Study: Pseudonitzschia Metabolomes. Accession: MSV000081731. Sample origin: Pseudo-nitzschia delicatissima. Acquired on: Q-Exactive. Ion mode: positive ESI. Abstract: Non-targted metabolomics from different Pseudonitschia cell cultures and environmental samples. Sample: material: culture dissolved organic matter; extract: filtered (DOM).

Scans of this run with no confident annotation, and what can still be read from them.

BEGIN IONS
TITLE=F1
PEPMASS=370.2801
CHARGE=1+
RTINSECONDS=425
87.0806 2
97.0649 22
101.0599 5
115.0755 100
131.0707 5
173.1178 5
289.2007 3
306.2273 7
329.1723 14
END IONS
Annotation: Ion formula probably C17H40NO7+. The call may need more than this one scan. Confidence 0.58.
Fragment ions: 97.0649: C6H9O+ | 101.0599: C5H9O2+ | 115.0755: C6H11O2+ | 131.0707: C6H11O3+ | 173.1178: C9H17O3+ loss of C8H23NO4 | 306.2273: C15H32NO5+ loss of C2H8O2

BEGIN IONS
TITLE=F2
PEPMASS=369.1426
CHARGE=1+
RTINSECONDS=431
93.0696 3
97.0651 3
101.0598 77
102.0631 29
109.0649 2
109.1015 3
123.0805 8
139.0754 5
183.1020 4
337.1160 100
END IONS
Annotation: Likely formula C18H22N2O5 ([M+Na]+, ion C18H22N2NaO5+). This ion alone may not settle the call. Confidence 0.78.
Fragment ions: 101.0598: C5H9O2+ | 123.0805: C8H11O+ | 139.0754: C8H11O2+ | 183.1020: C10H15O3+ loss of C8H7N2NaO2 | 337.1160: C17H18N2NaO4+ loss of CH4O

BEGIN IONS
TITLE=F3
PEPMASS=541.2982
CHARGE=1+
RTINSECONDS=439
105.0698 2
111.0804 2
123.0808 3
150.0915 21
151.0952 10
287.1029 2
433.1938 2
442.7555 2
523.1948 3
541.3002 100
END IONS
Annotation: Ion formula C26H46NaO10+; adduct and structure open. This ion alone may not settle the call.
